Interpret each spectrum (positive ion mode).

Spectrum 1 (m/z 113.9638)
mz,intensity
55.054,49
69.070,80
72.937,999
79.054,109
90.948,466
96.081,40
Probably not a sample metabolite as such: iron adduct ion, FeC2H4NO+. Confidence 0.97. Elutes at 0.7 min.

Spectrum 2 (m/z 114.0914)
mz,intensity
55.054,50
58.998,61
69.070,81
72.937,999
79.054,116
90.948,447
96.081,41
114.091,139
Ion formula probably C6H12NO+. Some main peaks are unassigned, so the spectrum may be mixed. Elutes at 0.7 min.

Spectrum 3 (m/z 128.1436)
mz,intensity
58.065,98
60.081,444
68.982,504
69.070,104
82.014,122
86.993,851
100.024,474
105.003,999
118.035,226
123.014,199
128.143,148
Composition C8H18N+; not identified further. Some main peaks are unassigned, so the spectrum may be mixed. Elutes at 0.7 min.

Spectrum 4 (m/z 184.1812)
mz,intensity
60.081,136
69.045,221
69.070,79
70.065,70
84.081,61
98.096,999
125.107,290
C10H22N3+; most likely C10H22N3 as [M]+. No structure assigned. Likely class: Organonitrogen compounds. Confidence 0.85. Elutes at 0.7 min.
Candidates for C10H22N3 [M]+, with the chance of each: 20% C[N+](C)(C)CCCCCNCC#N (in silico) | 80% something else
Fragment ions: 60.081 C3H10N+ | 69.045 C3H5N2+ | 69.070 C5H9+ | 70.065 C4H8N+ | 84.081 C5H10N+ | 98.096 C6H12N+ (loss of C4H10N2) | 125.107 C7H13N2+ (loss of C3H9N)

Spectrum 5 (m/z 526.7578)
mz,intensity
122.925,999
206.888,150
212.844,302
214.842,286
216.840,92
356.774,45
Reads as inorganic or metal-containing ion. Confidence 0.65. Elutes at 0.8 min.

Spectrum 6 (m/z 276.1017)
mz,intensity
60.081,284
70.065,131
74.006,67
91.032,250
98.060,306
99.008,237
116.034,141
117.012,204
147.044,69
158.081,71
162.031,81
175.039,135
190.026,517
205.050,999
Small ions: 158.081 C7H12NO3+, 116.034 C4H6NO3+, 99.008 C4H3O3+, 98.060 C5H8NO+, 70.065 C4H8N+, 60.081 C3H10N+. Elutes at 0.9 min.

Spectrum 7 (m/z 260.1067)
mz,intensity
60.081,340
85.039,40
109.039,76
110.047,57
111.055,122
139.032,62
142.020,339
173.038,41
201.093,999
Tentative formulas, best first: C10H18N3O3S+ 0.78. Top candidate: [M+H]+ of C10H17N3O3S. Assuming C10H18N3O3S+: fragment formulas: 173.038 C6H9N2O2S+, 139.032 C6H7N2S+, 111.055 C5H7N2O+, 109.039 C5H5N2O+, 85.039 C3H5N2O+, 60.081 C3H10N+. Elutes at 0.9 min.

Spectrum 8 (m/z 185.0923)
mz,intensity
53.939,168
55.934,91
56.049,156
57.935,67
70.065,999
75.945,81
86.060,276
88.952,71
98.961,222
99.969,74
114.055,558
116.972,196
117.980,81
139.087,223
C8H13N2O3+; most likely C8H12N2O3 as [M+H]+. No structure assigned. Confidence 0.80. Elutes at 0.9 min.
Fragment ions: 56.049 C3H6N+ | 70.065 C4H8N+ | 86.060 C4H8NO+ (loss of C4H5NO2) | 114.055 C5H8NO2+ (loss of C3H5NO) | 139.087 C7H11N2O+ (loss of CH2O2)

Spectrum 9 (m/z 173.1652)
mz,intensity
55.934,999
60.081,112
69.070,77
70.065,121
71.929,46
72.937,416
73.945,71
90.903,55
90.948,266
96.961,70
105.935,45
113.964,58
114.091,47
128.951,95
Ion formula probably C9H21N2O+. Another ion of the same compound would help confirm this. Some main peaks are unassigned, so the spectrum may be mixed. Elutes at 0.9 min.

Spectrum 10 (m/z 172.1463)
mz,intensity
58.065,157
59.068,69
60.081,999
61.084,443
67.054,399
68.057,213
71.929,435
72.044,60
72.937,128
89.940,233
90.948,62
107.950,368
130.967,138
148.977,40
Small ions: 58.065 C3H8N+. Elutes at 1.0 min.

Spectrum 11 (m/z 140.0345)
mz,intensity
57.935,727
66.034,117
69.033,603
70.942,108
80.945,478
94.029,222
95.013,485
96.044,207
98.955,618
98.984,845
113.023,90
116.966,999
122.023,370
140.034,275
Ion formula probably C6H6NO3+. Some main peaks are unassigned, so the spectrum may be mixed. Elutes at 1.0 min.

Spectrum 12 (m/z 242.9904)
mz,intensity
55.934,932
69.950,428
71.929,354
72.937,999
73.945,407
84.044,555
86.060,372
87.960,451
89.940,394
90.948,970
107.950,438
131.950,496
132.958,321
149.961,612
Ion formula probably C7H8KO7+. Another ion of the same compound would help confirm this. Some main peaks are unassigned, so the spectrum may be mixed. Elutes at 1.0 min.

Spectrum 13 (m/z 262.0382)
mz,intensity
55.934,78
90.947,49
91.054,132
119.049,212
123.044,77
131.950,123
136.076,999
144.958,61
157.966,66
[M+H]+ of C9H11NO6S; best candidate, uncertain: tyrosine O-sulfate, NC(Cc1ccc(OS(=O)(=O)O)cc1)C(=O)O. Confidence 0.65. Elutes at 1.0 min.
Candidates for C9H11NO6S [M+H]+, with the chance of each: 65% tyrosine O-sulfate, NC(Cc1ccc(OS(=O)(=O)O)cc1)C(=O)O | 35% something else
Fragment ions: 91.054 C7H7+ | 119.049 C8H7O+ | 123.044 C7H7O2+ | 131.950 C3O4S+• | 136.076 C8H10NO+ | 144.958 C4HO4S+

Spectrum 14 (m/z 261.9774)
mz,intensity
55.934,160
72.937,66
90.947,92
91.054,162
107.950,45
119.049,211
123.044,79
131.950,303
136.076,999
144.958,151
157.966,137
Reads as inorganic or metal-containing ion. A better scan would help confirm this. Confidence 0.78. Elutes at 1.0 min.

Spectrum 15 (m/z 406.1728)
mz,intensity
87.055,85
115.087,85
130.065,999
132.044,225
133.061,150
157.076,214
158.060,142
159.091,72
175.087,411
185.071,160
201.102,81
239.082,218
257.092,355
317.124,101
Ion formula probably C18H24N5O6+. Confidence 0.53. Elutes at 1.3 min.
Candidates for C18H23N5O6 [M+H]+, with the chance of each: 9% NC(=O)CC(NC(=O)C(CO)NC(=O)C(N)Cc1c[nH]c2ccccc12)C(=O)O | 4% CC(NC(=O)C(N)Cc1c[nH]c2ccc(O)cc12)C(=O)NC(CC(=O)O)C(N)=O (in silico) | 87% something else
Fragment ions: 87.055 C3H7N2O+ | 115.087 C5H11N2O+ | 130.065 C9H8N+ | 132.044 C8H6NO+ | 133.061 C4H9N2O3+ | 157.076 C10H9N2+ | 158.060 C10H8NO+ | 159.091 C10H11N2+ | 175.087 C10H11N2O+ | 185.071 C11H9N2O+ | 201.102 C12H13N2O+ | 239.082 C14H11N2O2+ | 257.092 C14H13N2O3+ | 317.124 C15H17N4O4+ (loss of C3H7NO2)

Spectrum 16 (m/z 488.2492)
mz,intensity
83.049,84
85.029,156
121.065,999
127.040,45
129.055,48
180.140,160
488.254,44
Small ions: 85.029 C4H5O2+, 83.049 C5H7O+. Elutes at 1.5 min.

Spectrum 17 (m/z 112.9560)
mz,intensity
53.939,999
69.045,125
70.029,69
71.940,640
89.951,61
Not annotated. Elutes at 1.6 min.

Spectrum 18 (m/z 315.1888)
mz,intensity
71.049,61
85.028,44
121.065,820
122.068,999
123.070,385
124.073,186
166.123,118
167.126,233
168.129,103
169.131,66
Small ions: 71.049 C4H7O+. Elutes at 1.6 min.

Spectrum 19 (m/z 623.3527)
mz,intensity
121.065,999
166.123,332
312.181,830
The ion at 312.181 would be the monomer if this is a proton-bound dimer. Small ions: 166.123 C10H16NO+, 121.065 C8H9O+. Elutes at 1.6 min.

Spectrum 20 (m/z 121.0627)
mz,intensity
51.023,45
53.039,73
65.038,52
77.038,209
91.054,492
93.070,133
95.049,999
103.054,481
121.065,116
Small ions: 103.054 C8H7+, 95.049 C6H7O+, 93.070 C7H9+, 91.054 C7H7+, 77.038 C6H5+, 65.038 C5H5+, 53.039 C4H5+. Elutes at 1.6 min.

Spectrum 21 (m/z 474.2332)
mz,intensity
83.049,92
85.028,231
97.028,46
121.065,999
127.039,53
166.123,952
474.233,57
C22H36NO10+; most likely C22H35NO10 as [M+H]+. No structure assigned. Confidence 0.90. Elutes at 1.8 min.
Candidates for C22H35NO10 [M+H]+, with the chance of each: 12% CC1OC(Oc2ccc(CCN(C)C)cc2)C(O)C(OC2OC(CO)C(O)C(O)C2O)C1O (in silico) | 4% CC1OC(Oc2ccc(CCN(C)C)cc2)C(O)C(O)C1OC1OC(CO)C(O)C(O)C1O (in silico) | 84% something else
Fragment ions: 83.049 C5H7O+ | 85.028 C4H5O2+ | 97.028 C5H5O2+ | 121.065 C8H9O+ | 127.039 C6H7O3+ | 166.123 C10H16NO+ | 474.233 C22H36NO10+ (precursor)

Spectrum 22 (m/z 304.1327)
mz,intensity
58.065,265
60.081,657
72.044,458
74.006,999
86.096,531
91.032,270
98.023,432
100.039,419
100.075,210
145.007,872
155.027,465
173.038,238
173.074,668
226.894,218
Ion formula probably C12H22N3O4S+. Confidence 0.70. Elutes at 1.8 min.
Fragment ions: 58.065 C3H8N+ | 60.081 C3H10N+ | 72.044 C3H6NO+ | 74.006 C2H4NS+ | 86.096 C5H12N+ | 91.032 C2H7N2S+ | 98.023 C4H4NO2+ | 100.039 C4H6NO2+ | 100.075 C5H10NO+ | 145.007 C4H5N2O2S+ | 155.027 C6H7N2OS+ | 173.038 C6H9N2O2S+ | 173.074 C7H13N2OS+

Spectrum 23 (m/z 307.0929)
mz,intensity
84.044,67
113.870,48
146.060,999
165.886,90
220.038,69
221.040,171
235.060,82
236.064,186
Tentative formulas, best first: C14H15N2O6+ 0.44. Small ions: 84.044 C4H6NO+. Elutes at 1.9 min.

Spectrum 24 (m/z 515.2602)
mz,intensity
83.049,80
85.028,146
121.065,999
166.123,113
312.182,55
Tentative formulas, best first: C24H39N2O10+ 0.51. Assuming C24H39N2O10+: fragments: 166.123 C10H16NO+, 121.065 C8H9O+, 85.028 C4H5O2+, 83.049 C5H7O+. Elutes at 1.9 min.

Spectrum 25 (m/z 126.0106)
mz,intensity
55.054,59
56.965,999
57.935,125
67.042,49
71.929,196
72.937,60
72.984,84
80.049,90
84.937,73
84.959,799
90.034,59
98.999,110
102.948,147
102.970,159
Reads as inorganic or metal-containing ion. Confidence 0.65. Elutes at 2.0 min.

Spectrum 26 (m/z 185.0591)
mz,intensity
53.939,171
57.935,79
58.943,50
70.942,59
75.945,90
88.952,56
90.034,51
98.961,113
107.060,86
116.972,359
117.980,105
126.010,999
Small ions: 107.060 C6H7N2+, 90.034 C6H4N+. Elutes at 2.0 min.

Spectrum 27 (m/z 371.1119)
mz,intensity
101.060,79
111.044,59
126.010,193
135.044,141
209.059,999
Neutral losses: C6H10O5 to 209.059. Small ions: 111.044 C6H7O2+, 101.060 C5H9O2+. Elutes at 2.1 min.

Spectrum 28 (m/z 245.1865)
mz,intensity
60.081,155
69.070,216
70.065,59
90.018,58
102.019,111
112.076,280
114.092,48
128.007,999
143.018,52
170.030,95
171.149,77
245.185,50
Small ions: 171.149 C9H19N2O+, 112.076 C6H10NO+, 102.019 C3H4NO3+, 70.065 C4H8N+, 69.070 C5H9+, 60.081 C3H10N+. Elutes at 2.1 min.

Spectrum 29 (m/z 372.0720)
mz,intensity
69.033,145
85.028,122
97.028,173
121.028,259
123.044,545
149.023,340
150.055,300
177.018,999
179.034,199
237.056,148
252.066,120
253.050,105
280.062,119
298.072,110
C18H14NO8+; most likely C18H13NO8 as [M+H]+. No structure assigned. Confidence 0.86. Elutes at 2.2 min.
Fragment ions: 69.033 C4H5O+ | 85.028 C4H5O2+ | 97.028 C5H5O2+ | 121.028 C7H5O2+ | 123.044 C7H7O2+ | 149.023 C8H5O3+ | 150.055 C8H8NO2+ | 177.018 C9H5O4+ | 179.034 C9H7O4+ | 253.050 C15H9O4+

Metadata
Sample origin: Piper
Instrument: Orbitrap ID-X
Preparation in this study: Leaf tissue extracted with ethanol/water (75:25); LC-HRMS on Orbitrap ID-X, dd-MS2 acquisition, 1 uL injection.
Sample metadata: material: leaf; method: LC-HRMS Orbitrap ID-X, dd-MS2, 1 uL injection; extract: ethanol/water 75:25
Study: Piper Plants LC-HRMS Screening
